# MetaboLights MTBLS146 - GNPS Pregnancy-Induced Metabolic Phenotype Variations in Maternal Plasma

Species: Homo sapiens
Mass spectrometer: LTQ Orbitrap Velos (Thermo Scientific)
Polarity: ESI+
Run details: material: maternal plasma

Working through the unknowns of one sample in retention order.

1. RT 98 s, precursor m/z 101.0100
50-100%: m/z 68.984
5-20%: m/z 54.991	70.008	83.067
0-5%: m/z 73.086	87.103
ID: Likely inorganic or metal-containing ion. This scan alone may not settle the call.

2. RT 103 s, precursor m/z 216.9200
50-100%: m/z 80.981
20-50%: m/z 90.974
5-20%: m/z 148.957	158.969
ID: Likely inorganic or metal-containing ion.

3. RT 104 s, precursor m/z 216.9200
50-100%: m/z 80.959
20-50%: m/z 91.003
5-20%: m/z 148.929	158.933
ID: Likely inorganic or metal-containing ion.

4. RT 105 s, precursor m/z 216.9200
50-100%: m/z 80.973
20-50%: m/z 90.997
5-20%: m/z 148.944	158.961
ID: Likely inorganic or metal-containing ion. This scan alone may not settle the call.

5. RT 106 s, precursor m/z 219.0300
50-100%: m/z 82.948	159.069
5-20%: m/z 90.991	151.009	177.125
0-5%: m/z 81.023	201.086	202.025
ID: Likely inorganic or metal-containing ion. This scan alone may not settle the call.

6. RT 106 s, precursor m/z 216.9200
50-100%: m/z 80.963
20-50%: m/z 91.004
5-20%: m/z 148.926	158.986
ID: Likely inorganic or metal-containing ion.

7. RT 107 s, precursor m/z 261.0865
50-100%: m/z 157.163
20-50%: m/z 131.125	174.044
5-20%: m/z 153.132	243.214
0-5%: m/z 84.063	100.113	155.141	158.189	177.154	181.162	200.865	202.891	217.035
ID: Ion formula C8H18N2NaO4S+; adduct and structure open. This scan alone may not settle the call. Much of the strong signal is not assigned to this ion.

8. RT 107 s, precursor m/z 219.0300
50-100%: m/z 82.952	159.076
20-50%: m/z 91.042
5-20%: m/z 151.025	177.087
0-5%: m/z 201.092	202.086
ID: Likely inorganic or metal-containing ion. This scan alone may not settle the call.

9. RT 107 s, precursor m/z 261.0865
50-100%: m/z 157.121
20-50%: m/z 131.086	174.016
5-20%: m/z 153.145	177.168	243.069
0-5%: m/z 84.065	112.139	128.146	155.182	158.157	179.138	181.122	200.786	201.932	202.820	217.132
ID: Ion formula C8H18N2NaO4S+; adduct and structure open. This scan alone may not settle the call.

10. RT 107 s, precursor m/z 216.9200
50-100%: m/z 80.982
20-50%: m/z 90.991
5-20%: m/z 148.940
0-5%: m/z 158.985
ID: Likely inorganic or metal-containing ion.

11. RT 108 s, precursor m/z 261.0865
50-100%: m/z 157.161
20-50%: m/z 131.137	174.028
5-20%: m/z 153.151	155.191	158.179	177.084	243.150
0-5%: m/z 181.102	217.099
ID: Ion formula C8H18N2NaO4S+; adduct and structure open. This scan alone may not settle the call. Much of the strong signal is not assigned to this ion.

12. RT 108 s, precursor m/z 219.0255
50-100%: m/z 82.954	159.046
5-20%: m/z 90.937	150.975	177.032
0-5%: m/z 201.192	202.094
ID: Likely inorganic or metal-containing ion. This scan alone may not settle the call.

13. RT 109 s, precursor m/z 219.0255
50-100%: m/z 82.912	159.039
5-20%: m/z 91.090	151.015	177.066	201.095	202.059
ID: Likely inorganic or metal-containing ion. This scan alone may not settle the call.

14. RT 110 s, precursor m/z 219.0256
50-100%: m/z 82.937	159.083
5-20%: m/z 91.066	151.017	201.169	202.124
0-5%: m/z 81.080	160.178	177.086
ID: Likely inorganic or metal-containing ion. This scan alone may not settle the call.

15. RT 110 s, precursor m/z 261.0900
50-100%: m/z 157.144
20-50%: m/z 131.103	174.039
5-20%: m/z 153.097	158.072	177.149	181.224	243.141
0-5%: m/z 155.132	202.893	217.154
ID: Ion formula C8H18N2NaO4S+; adduct and structure open. This scan alone may not settle the call. Much of the strong signal is not assigned to this ion.

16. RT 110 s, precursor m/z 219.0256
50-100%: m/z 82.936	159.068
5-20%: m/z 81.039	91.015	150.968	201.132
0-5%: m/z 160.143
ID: Likely inorganic or metal-containing ion. This scan alone may not settle the call.
